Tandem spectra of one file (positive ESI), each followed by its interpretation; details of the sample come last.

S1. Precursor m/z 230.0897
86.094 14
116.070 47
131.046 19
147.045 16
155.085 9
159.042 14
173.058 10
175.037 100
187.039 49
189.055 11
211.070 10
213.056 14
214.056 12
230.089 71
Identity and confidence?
Tentative composition C14H13O3+. The selected precursor is its M+1 isotope peak. Confidence 0.82. Retention 1.4 min.

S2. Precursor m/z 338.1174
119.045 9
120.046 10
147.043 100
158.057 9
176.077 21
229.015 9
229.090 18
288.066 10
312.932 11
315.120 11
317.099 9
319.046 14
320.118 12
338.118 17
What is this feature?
Formula candidates: C15H20N3O4S+, score 0.17. Retention 1.4 min.

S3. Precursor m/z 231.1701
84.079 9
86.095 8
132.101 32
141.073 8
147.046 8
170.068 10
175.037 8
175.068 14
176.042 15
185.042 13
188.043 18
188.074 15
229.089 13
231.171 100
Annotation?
Tentative composition C11H23N2O3+. This scan alone may not settle the call. Retention 1.4 min.

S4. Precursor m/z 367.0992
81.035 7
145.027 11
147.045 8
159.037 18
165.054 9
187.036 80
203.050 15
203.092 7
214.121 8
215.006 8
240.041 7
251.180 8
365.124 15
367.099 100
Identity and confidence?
Mass differences fit C6H12O6 to 187.036. Fragment formulas: 203.050 C6H12NaO6+, 187.036 C9H8NaO3+, 165.054 C9H9O3+, 145.027 C9H5O2+. Tentative composition C15H20NaO9+. Confidence 0.78. Retention 1.5 min.

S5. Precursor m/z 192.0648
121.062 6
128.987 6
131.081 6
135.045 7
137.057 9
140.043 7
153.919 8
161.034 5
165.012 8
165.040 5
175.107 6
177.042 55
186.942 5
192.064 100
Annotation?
Ion C10H10NO3+, likely [M+H]+ of C10H9NO3; structure open. This scan alone may not settle the call. Confidence 0.88. Retention 1.5 min.

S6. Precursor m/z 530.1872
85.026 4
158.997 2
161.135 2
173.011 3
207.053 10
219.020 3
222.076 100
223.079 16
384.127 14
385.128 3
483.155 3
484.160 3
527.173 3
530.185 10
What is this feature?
Mass differences fit C6H10O4 to 384.127. Fragments: 384.127 C17H22NO9+, 222.076 C11H12NO4+. Ion C23H32NO13+, likely [M+H]+ of C23H31NO13; structure open. Confidence 0.75. Retention 1.9 min.

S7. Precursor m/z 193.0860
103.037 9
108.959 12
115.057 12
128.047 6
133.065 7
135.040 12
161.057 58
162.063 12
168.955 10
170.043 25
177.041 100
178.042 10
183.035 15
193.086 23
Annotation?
Assigned ions: 133.065 C9H9O+, 103.037 C4H7O3+. Ion C11H13O3+, likely [M+H]+ of C11H12O3; structure open. Retention 1.9 min.

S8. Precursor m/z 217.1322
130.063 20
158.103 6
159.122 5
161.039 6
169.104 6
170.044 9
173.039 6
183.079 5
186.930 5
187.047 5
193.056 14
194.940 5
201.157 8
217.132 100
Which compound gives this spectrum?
Tentative composition C13H17N2O+. This scan alone may not settle the call. Retention 2.0 min.

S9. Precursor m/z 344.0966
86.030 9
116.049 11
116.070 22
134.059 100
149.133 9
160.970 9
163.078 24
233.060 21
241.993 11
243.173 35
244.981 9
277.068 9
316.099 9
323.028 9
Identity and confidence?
Fragments with one fitting formula: 116.070 C5H10NO2+. Retention 2.0 min.

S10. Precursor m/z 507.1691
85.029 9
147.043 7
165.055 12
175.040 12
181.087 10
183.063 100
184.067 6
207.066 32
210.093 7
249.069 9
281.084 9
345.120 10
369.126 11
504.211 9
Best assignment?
Mass differences fit C12H20O10 to 183.063. Main product ions: 207.066 C11H11O4+, 183.063 C9H11O4+. Tentative composition C21H31O14+. Confidence 0.57. Retention 2.1 min.
Ranked candidates for C21H30O14 [M+H]+: Echisoside, COc1cc(O)c(C(C)=O)c(OC2OC(COC3OC(CO)C(O)C(O)C3O)C(O)C(O)C2O)c1 (10%); none of these (90%)

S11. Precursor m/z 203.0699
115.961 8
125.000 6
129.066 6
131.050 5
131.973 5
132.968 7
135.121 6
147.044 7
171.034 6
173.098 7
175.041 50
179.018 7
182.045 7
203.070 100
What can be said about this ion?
Ion formula C12H11O3+; adduct and structure open. This scan alone may not settle the call. Retention 2.2 min.

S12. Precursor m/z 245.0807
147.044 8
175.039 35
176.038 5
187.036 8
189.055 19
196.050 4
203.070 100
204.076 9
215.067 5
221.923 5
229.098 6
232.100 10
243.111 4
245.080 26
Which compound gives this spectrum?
Mass differences fit C2H2O to 203.070. Ion formula C14H13O4+; adduct and structure open. Confidence 0.98. Retention 2.2 min.
Ranked candidates: Khellactone, CC1(C)Oc2ccc3ccc(=O)oc3c2C(O)C1O as [M+H-H2O]+ (24%); (2-oxo-8-prop-2-enylchromen-7-yl) acetate, C=CCc1c(OC(C)=O)ccc2ccc(=O)oc12 as [M+H]+ (5%); none of these (71%)

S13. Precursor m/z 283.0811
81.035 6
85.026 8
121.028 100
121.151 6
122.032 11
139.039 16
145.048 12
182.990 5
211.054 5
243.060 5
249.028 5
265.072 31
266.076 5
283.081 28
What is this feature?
Mass differences fit C6H10O5 to 121.028. Ion C13H15O7+, likely [M+H]+ of C13H14O7; structure open. This scan alone may not settle the call. Confidence 0.72. Retention 2.2 min.

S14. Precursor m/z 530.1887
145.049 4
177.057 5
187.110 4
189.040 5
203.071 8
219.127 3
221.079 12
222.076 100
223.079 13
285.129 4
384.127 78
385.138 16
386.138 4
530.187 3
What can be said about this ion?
Mass differences fit C6H10O4 to 384.127. Assigned ions: 384.127 C17H22NO9+, 222.076 C11H12NO4+, 221.079 C12H13O4+, 203.071 C12H11O3+. Ion C23H32NO13+, likely [M+H]+ of C23H31NO13; structure open. Confidence 0.73. Retention 2.4 min.

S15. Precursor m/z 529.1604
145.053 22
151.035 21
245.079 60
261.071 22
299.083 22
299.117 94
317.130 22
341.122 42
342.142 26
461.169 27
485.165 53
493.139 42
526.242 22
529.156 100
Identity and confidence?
Mass differences fit 2 H2O to 493.139. Retention 2.7 min.

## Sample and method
Sample origin: Citrus sinensis
Instrument: maXis 4G
Preparation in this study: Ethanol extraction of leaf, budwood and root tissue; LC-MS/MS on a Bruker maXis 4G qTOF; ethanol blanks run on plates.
Genotype: rootstock Swingle
Material: Roots
Disease rating: 3
Strain: Valencia scion
Extract: ethanol
Setting: orchard grove
Dataset: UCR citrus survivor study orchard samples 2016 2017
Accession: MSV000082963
